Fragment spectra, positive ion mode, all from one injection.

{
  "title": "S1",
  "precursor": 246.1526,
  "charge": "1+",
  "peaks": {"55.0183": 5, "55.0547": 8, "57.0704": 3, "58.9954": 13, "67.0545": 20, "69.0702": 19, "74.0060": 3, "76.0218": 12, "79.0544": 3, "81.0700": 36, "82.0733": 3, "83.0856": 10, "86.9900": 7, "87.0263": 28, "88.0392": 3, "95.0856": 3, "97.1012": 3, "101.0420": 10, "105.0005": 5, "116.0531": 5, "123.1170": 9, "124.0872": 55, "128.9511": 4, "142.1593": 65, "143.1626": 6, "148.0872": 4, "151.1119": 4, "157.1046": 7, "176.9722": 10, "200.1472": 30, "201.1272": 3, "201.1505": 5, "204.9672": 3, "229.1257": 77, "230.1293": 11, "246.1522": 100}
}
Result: [M+H]+ of C12H23NO2S; best candidate, uncertain: 2-octyl-1,3-thiazolidine-4-carboxylic acid, CCCCCCCCC1NC(C(=O)O)CS1. (p = 0.66). Elutes at 230 s.
Possible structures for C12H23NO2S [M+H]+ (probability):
- 2-octyl-1,3-thiazolidine-4-carboxylic acid, CCCCCCCCC1NC(C(=O)O)CS1, p=66%
- 2-heptyl-2-methyl-1,3-thiazolidine-4-carboxylic acid, CCCCCCCC1(C)NC(C(=O)O)CS1, p=3%
- other, p=31%
Assigned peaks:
- 246.1522 precursor
- 229.1257 C12H21O2S+ (loss of NH3)
- 200.1472 C11H22NS+ (loss of CH2O2)
- 157.1046 C9H17S+ (loss of C3H7NO2)
- 151.1119 C10H15O+ (loss of C2H9NOS)
- 142.1593 C9H20N+
- 123.1170 C9H15+
- 116.0531 C5H10NS+
- 105.0005 C3H5O2S+
- 101.0420 C5H9S+
- 97.1012 C7H13+
- 87.0263 C4H7S+
- 86.9900 C3H3OS+
- 83.0856 C6H11+
- 81.0700 C6H9+
- 76.0218 C2H6NS+
- 69.0702 C5H9+
- 67.0545 C5H7+
- 58.9954 C2H3S+
- 57.0704 C4H9+
- 55.0547 C4H7+
- 55.0183 C3H3O+

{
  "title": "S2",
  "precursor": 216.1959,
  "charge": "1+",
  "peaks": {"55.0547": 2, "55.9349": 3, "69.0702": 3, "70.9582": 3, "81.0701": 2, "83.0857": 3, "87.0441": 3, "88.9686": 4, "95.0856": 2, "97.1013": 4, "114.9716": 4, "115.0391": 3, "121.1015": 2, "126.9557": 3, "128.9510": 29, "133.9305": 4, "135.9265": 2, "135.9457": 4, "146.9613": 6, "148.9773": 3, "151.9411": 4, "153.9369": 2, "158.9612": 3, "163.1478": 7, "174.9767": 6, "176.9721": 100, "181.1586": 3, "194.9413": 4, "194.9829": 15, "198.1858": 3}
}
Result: Ion formula C12H26NO2+; adduct and structure open. A better scan would help confirm this. Much of the strong signal is not assigned to this ion. Elutes at 216 s.

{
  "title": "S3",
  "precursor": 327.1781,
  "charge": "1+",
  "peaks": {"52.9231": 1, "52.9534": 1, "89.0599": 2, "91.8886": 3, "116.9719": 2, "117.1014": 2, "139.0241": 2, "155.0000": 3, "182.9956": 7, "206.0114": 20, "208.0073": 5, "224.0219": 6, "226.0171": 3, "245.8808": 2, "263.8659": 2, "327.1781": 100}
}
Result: Best ion formula, uncertain: C15H28NaO6+. A better scan would help confirm this. Elutes at 214 s.

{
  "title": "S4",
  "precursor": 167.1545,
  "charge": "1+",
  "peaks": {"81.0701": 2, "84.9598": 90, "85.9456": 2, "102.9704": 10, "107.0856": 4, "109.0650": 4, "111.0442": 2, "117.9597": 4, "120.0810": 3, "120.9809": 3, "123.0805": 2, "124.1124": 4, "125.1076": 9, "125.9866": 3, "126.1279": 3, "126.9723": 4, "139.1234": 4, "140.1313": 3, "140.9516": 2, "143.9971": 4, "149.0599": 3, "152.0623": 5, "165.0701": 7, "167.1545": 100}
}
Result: Best ion formula, uncertain: C10H19N2+. The call may need more than this one scan. Elutes at 216 s.

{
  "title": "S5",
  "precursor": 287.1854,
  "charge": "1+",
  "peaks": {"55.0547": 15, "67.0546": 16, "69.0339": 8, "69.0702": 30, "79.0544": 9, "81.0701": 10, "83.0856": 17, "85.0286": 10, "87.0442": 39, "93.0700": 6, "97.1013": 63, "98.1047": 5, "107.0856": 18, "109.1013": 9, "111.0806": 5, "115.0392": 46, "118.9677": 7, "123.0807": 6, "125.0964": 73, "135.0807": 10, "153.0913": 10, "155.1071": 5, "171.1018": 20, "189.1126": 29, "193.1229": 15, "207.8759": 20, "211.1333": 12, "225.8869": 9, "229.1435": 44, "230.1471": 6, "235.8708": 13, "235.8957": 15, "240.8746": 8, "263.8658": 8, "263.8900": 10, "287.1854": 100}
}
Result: Best ion formula, uncertain: C15H27O5+. (p = 0.54). Elutes at 216 s.
Assigned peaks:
- 287.1854 precursor
- 229.1435 C12H21O4+ (loss of C3H6O)
- 211.1333 C12H19O3+ (loss of C3H8O2)
- 193.1229 C12H17O2+ (loss of C3H10O3)
- 189.1126 C9H17O4+ (loss of C6H10O)
- 171.1018 C9H15O3+
- 155.1071 C9H15O2+
- 153.0913 C9H13O2+
- 135.0807 C9H11O+
- 125.0964 C8H13O+
- 123.0807 C8H11O+
- 115.0392 C5H7O3+
- 111.0806 C7H11O+
- 109.1013 C8H13+
- 107.0856 C8H11+
- 97.1013 C7H13+
- 93.0700 C7H9+
- 87.0442 C4H7O2+
- 85.0286 C4H5O2+
- 83.0856 C6H11+
- 81.0701 C6H9+
- 79.0544 C6H7+
- 69.0702 C5H9+
- 69.0339 C4H5O+
- 67.0546 C5H7+
- 55.0547 C4H7+

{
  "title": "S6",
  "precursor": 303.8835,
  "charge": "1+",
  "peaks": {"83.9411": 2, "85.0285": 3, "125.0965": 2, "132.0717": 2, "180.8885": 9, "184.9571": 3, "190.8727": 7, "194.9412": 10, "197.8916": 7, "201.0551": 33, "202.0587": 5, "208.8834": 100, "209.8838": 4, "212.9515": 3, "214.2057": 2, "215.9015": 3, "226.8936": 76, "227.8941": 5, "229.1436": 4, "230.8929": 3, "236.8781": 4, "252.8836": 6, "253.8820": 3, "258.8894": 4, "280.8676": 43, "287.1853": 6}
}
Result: Likely inorganic or metal-containing ion. (p = 0.80). Elutes at 218 s.

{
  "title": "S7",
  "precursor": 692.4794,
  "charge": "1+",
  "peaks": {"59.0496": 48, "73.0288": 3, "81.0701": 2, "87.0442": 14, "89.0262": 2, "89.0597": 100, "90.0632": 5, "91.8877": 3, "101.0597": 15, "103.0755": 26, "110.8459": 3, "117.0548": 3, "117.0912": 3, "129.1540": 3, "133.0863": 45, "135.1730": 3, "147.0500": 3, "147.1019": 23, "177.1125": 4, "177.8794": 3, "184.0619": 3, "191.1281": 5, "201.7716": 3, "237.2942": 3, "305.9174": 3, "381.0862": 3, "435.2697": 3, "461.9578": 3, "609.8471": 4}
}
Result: Likely formula C32H66O14 ([M+NH4]+, ion C32H70NO14+). Likely class: Organooxygen compounds. (p = 0.72). Elutes at 215 s.
Assigned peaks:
- 191.1281 C9H19O4+
- 177.1125 C8H17O4+
- 147.1019 C7H15O3+
- 133.0863 C6H13O3+
- 103.0755 C5H11O2+
- 101.0597 C5H9O2+
- 89.0597 C4H9O2+
- 87.0442 C4H7O2+
- 59.0496 C3H7O+

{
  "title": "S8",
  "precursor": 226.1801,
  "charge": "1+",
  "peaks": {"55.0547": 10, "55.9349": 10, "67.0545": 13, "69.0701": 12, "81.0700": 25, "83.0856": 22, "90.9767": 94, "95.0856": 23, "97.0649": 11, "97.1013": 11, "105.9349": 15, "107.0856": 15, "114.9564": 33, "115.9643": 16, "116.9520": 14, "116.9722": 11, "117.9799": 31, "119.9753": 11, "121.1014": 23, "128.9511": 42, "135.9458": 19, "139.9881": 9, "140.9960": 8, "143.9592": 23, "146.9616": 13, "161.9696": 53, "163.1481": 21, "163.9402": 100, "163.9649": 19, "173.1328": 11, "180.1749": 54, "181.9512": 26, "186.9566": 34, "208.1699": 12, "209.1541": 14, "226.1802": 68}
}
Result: Ion formula C13H24NO2+; adduct and structure open. A better scan would help confirm this. Much of the strong signal is not assigned to this ion. Elutes at 229 s.

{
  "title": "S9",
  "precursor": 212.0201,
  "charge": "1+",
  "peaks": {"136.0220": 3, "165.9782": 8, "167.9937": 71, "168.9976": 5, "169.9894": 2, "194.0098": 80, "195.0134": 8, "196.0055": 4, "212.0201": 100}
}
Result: Likely 2-(1,3-benzothiazol-2-ylsulfanyl)ethanol, OCCSc1nc2ccccc2s1 (C9H9NOS2, [M+H]+). (p = 0.79). Elutes at 219 s.
Possible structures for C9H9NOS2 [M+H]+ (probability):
- 2-(1,3-benzothiazol-2-ylsulfanyl)ethanol, OCCSc1nc2ccccc2s1, p=79%
- other, p=21%
Assigned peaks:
- 212.0201 precursor
- 194.0098 C9H8NS2+ (loss of H2O)
- 167.9937 C7H6NS2+ (loss of C2H4O)
- 165.9782 C7H4NS2+ (loss of C2H6O)

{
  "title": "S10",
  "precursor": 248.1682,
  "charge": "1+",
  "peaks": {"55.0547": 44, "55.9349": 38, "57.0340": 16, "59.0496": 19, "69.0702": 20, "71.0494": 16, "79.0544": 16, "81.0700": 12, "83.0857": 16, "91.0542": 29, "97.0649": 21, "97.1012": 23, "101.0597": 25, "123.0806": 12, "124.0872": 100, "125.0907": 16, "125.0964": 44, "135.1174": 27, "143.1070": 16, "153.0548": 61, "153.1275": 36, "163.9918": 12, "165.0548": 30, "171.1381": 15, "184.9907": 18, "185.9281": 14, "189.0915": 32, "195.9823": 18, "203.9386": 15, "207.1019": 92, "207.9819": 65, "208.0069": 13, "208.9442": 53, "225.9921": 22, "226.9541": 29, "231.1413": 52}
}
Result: Ion formula C12H26NO2S+; adduct and structure open. A better scan would help confirm this. Elutes at 217 s.

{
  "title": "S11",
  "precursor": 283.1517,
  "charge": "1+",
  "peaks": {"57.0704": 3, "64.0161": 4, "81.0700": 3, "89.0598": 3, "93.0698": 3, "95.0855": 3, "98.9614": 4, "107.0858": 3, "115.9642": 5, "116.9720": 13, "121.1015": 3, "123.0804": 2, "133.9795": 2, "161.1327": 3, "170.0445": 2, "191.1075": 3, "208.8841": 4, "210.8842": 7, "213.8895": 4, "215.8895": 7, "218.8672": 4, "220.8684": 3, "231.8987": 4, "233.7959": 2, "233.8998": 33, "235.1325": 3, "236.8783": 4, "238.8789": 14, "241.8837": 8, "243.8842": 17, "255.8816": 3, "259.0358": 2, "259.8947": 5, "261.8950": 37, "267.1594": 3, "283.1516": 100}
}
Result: Ion formula C13H24NaO5+; adduct and structure open. This ion alone may not settle the call. Much of the strong signal is not assigned to this ion. Elutes at 215 s.

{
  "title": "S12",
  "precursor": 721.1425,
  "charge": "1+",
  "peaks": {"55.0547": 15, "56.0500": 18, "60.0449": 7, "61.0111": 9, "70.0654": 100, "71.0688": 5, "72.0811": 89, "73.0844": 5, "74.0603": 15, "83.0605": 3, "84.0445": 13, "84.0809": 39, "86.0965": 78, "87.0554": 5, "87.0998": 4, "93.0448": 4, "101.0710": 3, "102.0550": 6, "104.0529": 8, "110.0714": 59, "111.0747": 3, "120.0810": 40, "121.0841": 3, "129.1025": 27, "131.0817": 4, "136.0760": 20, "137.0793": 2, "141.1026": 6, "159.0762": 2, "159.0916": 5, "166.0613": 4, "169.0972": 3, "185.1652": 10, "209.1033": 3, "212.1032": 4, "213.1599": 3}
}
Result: Small ions: 159.0916 C10H11N2+, 141.1026 C7H13N2O+, 136.0760 C8H10NO+, 129.1025 C6H13N2O+, 120.0810 C8H10N+, 110.0714 C5H8N3+, 102.0550 C4H8NO2+, 87.0554 C3H7N2O+, 86.0965 C5H12N+, 84.0809 C5H10N+, 84.0445 C4H6NO+, 74.0603 C3H8NO+, 72.0811 C4H10N+, 70.0654 C4H8N+, 60.0449 C2H6NO+, 56.0500 C3H6N+, 55.0547 C4H7+. Elutes at 232 s.

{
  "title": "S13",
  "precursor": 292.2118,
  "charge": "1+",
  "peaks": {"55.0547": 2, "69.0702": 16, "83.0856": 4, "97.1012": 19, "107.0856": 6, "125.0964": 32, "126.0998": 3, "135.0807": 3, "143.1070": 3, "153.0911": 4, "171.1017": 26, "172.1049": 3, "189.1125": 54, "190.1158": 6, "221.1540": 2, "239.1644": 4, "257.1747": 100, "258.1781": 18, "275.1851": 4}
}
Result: [M+NH4]+ of C14H26O5; best candidate, uncertain: neopentyl glycol azelate, CC(C)(CO)COC(=O)CCCCCCCC(=O)O. (p = 0.54). Elutes at 232 s.
Possible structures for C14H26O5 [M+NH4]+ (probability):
- neopentyl glycol azelate, CC(C)(CO)COC(=O)CCCCCCCC(=O)O, p=54%
- 9-(5-hydroxypentoxy)-9-oxononanoic acid, O=C(O)CCCCCCCC(=O)OCCCCCO, p=4%
- other, p=42%
Assigned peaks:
- 275.1851 C14H27O5+ (loss of NH3)
- 257.1747 C14H25O4+ (loss of H2O + NH3)
- 189.1125 C9H17O4+
- 125.0964 C8H13O+
- 107.0856 C8H11+
- 97.1012 C7H13+
- 83.0856 C6H11+
- 69.0702 C5H9+

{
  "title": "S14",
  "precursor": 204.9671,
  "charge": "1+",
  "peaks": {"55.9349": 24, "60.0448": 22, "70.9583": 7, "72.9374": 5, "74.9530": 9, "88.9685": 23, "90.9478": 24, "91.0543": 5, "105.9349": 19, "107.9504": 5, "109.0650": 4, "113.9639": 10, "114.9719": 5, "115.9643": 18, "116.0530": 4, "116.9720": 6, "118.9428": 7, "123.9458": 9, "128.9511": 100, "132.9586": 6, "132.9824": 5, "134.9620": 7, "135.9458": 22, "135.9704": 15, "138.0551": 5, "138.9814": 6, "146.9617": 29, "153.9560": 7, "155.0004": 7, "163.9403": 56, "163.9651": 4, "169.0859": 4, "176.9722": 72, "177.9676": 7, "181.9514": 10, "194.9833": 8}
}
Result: Likely inorganic or metal-containing ion. (p = 0.80). Elutes at 217 s.

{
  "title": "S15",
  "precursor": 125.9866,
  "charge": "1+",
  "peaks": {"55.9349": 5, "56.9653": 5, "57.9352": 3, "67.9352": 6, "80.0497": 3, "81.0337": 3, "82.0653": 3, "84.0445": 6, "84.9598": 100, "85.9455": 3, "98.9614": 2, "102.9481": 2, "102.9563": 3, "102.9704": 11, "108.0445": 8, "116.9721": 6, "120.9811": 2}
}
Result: Reads as calcium adduct ion (CaC3H4NO2+). (p = 0.65). Elutes at 217 s.

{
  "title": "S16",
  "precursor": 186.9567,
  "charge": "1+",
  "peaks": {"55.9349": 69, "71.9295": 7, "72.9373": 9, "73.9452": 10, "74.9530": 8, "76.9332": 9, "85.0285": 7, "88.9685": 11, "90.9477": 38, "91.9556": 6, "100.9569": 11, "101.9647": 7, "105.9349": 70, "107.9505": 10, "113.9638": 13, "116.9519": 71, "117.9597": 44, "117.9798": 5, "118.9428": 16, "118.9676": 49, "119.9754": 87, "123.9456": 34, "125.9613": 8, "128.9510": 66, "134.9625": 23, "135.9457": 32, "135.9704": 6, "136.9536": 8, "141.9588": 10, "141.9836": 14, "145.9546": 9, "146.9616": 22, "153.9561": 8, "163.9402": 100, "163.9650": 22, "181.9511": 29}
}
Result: Likely inorganic or metal-containing ion. (p = 0.80). Elutes at 218 s.

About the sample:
Sample origin: Homo sapiens
Mass spectrometer: Q Exactive
Study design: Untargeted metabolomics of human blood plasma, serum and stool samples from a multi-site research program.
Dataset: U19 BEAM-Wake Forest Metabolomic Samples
Keywords: Serum, Plasma, Fecal
